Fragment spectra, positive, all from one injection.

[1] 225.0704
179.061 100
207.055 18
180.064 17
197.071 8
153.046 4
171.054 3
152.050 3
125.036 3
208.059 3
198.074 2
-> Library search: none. Formula candidates: C11H14O3P+ 0.11. Eluted at 26.0 min.

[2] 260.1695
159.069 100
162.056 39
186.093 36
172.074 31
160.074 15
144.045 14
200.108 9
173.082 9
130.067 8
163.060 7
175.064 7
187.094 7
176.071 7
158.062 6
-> Probably not a sample metabolite as such: calcium adduct ion, CaC15H26N+. (p = 0.70). Eluted at 26.6 min.

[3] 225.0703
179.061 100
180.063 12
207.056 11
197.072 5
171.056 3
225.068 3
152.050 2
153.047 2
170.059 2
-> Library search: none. Formula candidates: C11H14O3P+ 0.37; C12H14ClO2+ 0.19. Eluted at 26.1 min.

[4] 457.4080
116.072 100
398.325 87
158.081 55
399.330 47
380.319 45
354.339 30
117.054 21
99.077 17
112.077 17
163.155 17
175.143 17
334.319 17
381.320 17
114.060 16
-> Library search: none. No formula scored well. By mass alone: 163.155 C6H19N4O+, 117.054 C5H9O3+, 116.072 C5H10NO2+. Eluted at 26.8 min.

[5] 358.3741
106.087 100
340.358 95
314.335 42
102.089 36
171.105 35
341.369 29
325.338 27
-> Ion formula C22H48NO2+; adduct and structure open. This scan alone may not settle the call. (p = 0.91). Eluted at 28.5 min.
Ranked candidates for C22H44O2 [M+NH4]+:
  behenic-acid, CCCCCCCCCCCCCCCCCCCCCC(=O)O, p=13%
  something else, p=87%
Peaks:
  m/z 340.358 C22H46NO+ (loss of H2O)
  m/z 106.087 C4H12NO2+

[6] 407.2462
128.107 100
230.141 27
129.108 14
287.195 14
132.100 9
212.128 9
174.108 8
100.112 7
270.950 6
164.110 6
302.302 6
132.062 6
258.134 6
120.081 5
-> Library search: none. No formula scored well. By mass alone: 120.081 C8H10N+, 100.112 C6H14N+. Eluted at 19.2 min.

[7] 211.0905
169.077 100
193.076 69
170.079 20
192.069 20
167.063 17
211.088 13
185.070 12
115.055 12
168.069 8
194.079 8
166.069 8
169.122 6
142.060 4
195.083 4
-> [M+H]+ of C13H10N2O; best candidate, uncertain: 1-acetyl beta carboline, CC(=O)c1nccc2c1[nH]c1ccccc12. (p = 0.55). Eluted at 28.1 min.
Ranked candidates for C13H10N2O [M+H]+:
  1-acetyl beta carboline, CC(=O)c1nccc2c1[nH]c1ccccc12, p=55%
  1-(9H-pyrido[3,4-b]indol-3-yl)ethanone, CC(=O)c1cc2c(cn1)[nH]c1ccccc12, p=4%
  something else, p=41%
Peaks:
  m/z 211.088 precursor
  m/z 193.076 C13H9N2+ (loss of H2O)
  m/z 185.070 C11H9N2O+ (loss of C2H2)
  m/z 169.077 C11H9N2+ (loss of C2H2O)
  m/z 115.055 C9H7+ (loss of C4H4N2O)

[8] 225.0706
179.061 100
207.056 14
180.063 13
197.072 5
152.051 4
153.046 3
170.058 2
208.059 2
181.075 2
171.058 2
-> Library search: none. Formula candidates: C11H14O3P+ 0.42. Eluted at 26.1 min.

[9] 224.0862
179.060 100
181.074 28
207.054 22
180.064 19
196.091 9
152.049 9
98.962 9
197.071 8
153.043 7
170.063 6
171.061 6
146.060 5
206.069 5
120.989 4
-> Likely formula C13H9N3O ([M+H]+, ion C13H10N3O+). (p = 0.89). Eluted at 23.0 min.
Ranked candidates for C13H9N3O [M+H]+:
  phenazine-1-carboxamide, NC(=O)c1cccc2nc3ccccc3nc12, p=44%
  something else, p=56%
Peaks:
  m/z 207.054 C13H7N2O+ (loss of NH3)
  m/z 197.071 C12H9N2O+ (loss of HCN)
  m/z 181.074 C12H9N2+ (loss of HNCO)
  m/z 179.060 C12H7N2+ (loss of CH3NO)
  m/z 152.049 C11H6N+ (loss of C2H4N2O)
  m/z 146.060 C9H8NO+ (loss of C4H2N2)

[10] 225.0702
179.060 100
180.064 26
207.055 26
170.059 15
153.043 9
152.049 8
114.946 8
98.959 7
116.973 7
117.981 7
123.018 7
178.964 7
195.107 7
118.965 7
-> Likely phenazine-1-carboxylic acid, O=C(O)c1cccc2nc3ccccc3nc12 (C13H8N2O2, [M+H]+). Likely class: Diazanaphthalenes. (p = 0.88). Eluted at 25.8 min.
Ranked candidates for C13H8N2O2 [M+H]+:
  phenazine-1-carboxylic acid, O=C(O)c1cccc2nc3ccccc3nc12, p=88%
  something else, p=12%
Peaks:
  m/z 207.055 C13H7N2O+ (loss of H2O)
  m/z 179.060 C12H7N2+ (loss of CH2O2)
  m/z 170.059 C11H8NO+ (loss of C2HNO)
  m/z 152.049 C11H6N+ (loss of C2H3NO2)
  m/z 123.018 C5H3N2O2+ (loss of C8H6)

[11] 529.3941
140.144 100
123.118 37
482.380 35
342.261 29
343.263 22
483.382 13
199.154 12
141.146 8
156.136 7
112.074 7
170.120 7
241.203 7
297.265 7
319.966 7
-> Best ion formula, uncertain: C28H53N2O7+. (p = 0.58). Eluted at 23.1 min.
Peaks:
  m/z 140.144 C9H18N+
  m/z 123.118 C9H15+

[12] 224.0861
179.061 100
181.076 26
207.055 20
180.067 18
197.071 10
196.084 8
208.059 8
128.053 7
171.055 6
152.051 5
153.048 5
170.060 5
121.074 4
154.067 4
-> Likely formula C13H9N3O ([M+H]+, ion C13H10N3O+). (p = 0.89). Eluted at 23.1 min.
Ranked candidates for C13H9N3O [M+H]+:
  phenazine-1-carboxamide, NC(=O)c1cccc2nc3ccccc3nc12, p=44%
  something else, p=56%
Peaks:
  m/z 207.055 C13H7N2O+ (loss of NH3)
  m/z 197.071 C12H9N2O+ (loss of HCN)
  m/z 181.076 C12H9N2+ (loss of HNCO)
  m/z 179.061 C12H7N2+ (loss of CH3NO)
  m/z 171.055 C10H7N2O+ (loss of C3H3N)
  m/z 170.060 C11H8NO+ (loss of C2H2N2)

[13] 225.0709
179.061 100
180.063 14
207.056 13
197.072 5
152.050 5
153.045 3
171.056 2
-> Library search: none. Formula candidates: C11H14O3P+ 0.15. Eluted at 26.2 min.

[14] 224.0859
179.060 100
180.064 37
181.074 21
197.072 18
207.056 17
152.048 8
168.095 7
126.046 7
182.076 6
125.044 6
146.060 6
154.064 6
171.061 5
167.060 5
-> Likely formula C13H9N3O ([M+H]+, ion C13H10N3O+). (p = 0.89). Eluted at 23.0 min.
Ranked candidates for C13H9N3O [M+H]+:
  phenazine-1-carboxamide, NC(=O)c1cccc2nc3ccccc3nc12, p=44%
  something else, p=56%
Peaks:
  m/z 207.056 C13H7N2O+ (loss of NH3)
  m/z 197.072 C12H9N2O+ (loss of HCN)
  m/z 179.060 C12H7N2+ (loss of CH3NO)
  m/z 167.060 C11H7N2+ (loss of C2H3NO)
  m/z 154.064 C11H8N+ (loss of C2H2N2O)
  m/z 146.060 C9H8NO+ (loss of C4H2N2)

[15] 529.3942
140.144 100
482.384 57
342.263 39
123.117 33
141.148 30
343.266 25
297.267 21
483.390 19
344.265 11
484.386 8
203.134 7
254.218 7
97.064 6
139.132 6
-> Best ion formula, uncertain: C28H53N2O7+. (p = 0.58). Eluted at 23.1 min.
Peaks:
  m/z 342.263 C19H36NO4+ (loss of C9H17NO3)
  m/z 140.144 C9H18N+
  m/z 123.117 C9H15+
  m/z 97.064 C6H9O+

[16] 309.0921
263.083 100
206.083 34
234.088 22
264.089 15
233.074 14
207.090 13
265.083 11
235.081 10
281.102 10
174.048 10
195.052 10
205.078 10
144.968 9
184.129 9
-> Likely formula C17H12N2O4 ([M+H]+, ion C17H13N2O4+). This scan alone may not settle the call. (p = 0.76). Eluted at 23.4 min.
Ranked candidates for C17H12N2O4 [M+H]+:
  Flazin, O=C(O)c1cc2c([nH]c3ccccc32)c(-c2ccc(CO)o2)n1, p=34%
  Chaetominedione, O=c1[nH]c(=O)c(-c2ccc(CO)o2)c2[nH]c3ccccc3cc1-2, p=6%
  something else, p=60%
Peaks:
  m/z 263.083 C16H11N2O2+ (loss of CH2O2)
  m/z 205.078 C14H9N2+ (loss of C3H4O4)

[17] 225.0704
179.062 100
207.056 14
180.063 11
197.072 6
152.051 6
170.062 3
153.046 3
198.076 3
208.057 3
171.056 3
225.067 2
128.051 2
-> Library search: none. Formula candidates: C11H14O3P+ 0.36. Eluted at 26.1 min.

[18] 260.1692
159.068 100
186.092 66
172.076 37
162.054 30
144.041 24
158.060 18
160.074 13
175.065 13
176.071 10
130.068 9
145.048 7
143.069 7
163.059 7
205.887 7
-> Probably not a sample metabolite as such: calcium adduct ion, CaC15H26N+. (p = 0.70). Eluted at 26.4 min.

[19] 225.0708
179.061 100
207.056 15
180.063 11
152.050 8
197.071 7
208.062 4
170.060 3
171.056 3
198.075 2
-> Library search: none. Formula candidates: C11H14O3P+ 0.11. Eluted at 26.3 min.

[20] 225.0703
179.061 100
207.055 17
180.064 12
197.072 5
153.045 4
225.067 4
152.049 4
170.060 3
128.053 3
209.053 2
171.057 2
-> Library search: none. Formula candidates: C12H14ClO2+ 0.18. Eluted at 26.0 min.

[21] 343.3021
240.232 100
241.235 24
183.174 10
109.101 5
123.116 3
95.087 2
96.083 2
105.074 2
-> Best ion formula, uncertain: C19H39N2O3+. (p = 0.76). Eluted at 25.4 min.
Peaks:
  m/z 240.232 C15H30NO+ (loss of C4H9NO2)
  m/z 183.174 C12H23O+ (loss of C7H16N2O2)
  m/z 109.101 C8H13+

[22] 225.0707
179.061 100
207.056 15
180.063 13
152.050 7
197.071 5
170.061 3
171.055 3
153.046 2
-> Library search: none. Formula candidates: C12H14ClO2+ 0.09. Eluted at 26.2 min.

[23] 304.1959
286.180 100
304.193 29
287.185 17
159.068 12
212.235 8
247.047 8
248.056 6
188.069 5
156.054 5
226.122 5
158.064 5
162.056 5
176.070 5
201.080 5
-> Best ion formula, uncertain: C18H26NO3+. (p = 0.53). Eluted at 26.4 min.
Peaks:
  m/z 304.193 precursor
  m/z 286.180 C18H24NO2+ (loss of H2O)
  m/z 226.122 C15H16NO+ (loss of C3H10O2)
  m/z 176.070 C10H10NO2+ (loss of C8H16O)
  m/z 162.056 C9H8NO2+ (loss of C9H18O)

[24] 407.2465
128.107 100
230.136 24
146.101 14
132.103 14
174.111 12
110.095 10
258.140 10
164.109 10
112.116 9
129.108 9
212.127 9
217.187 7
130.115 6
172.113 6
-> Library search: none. No formula scored well. By mass alone: 172.113 C12H14N+, 132.103 C6H14NO2+. Eluted at 19.3 min.

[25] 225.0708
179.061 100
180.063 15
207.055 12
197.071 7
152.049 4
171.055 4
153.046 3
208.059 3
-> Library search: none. Formula candidates: C11H14O3P+ 0.08. Eluted at 26.2 min.

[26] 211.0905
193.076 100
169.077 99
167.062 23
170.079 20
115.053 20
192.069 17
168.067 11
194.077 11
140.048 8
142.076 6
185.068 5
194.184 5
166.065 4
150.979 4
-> [M+H]+ of C13H10N2O; best candidate, uncertain: 1-acetyl beta carboline, CC(=O)c1nccc2c1[nH]c1ccccc12. (p = 0.55). Eluted at 28.1 min.
Ranked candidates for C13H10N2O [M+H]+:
  1-acetyl beta carboline, CC(=O)c1nccc2c1[nH]c1ccccc12, p=55%
  1-(9H-pyrido[3,4-b]indol-3-yl)ethanone, CC(=O)c1cc2c(cn1)[nH]c1ccccc12, p=4%
  something else, p=41%
Peaks:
  m/z 193.076 C13H9N2+ (loss of H2O)
  m/z 169.077 C11H9N2+ (loss of C2H2O)
  m/z 166.065 C12H8N+ (loss of CH3NO)
  m/z 140.048 C10H6N+ (loss of C3H5NO)
  m/z 115.053 C9H7+ (loss of C4H4N2O)

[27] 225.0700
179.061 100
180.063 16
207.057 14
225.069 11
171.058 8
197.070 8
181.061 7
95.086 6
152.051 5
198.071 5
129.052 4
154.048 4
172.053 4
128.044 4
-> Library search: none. Formula candidates: C11H14O3P+ 0.66. Top candidate: [M+H]+ of C11H13O3P. Mass differences fit H2O to 207.057. By mass alone: 95.086 C7H11+. Eluted at 26.3 min.

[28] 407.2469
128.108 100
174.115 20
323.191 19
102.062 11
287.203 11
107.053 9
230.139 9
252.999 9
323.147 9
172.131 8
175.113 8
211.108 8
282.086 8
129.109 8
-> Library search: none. Formula candidates: C24H31N4O2+ 0.10. Eluted at 19.2 min.

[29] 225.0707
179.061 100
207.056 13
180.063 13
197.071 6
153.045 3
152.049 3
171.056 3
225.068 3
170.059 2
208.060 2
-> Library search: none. Formula candidates: C11H14O3P+ 0.16. Eluted at 26.3 min.

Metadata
Species: Pseudomonas aeruginosa
Mass spectrometer: maXis
Preparation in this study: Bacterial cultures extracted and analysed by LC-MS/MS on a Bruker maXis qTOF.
Genotype: phzF2 transposon insertion mutant
Strain: PAO1 phzF2 transposon mutant
Treatment: pyocyanin
Title: Paeruginosa PAO1 - PhzF2 metabolomics
MassIVE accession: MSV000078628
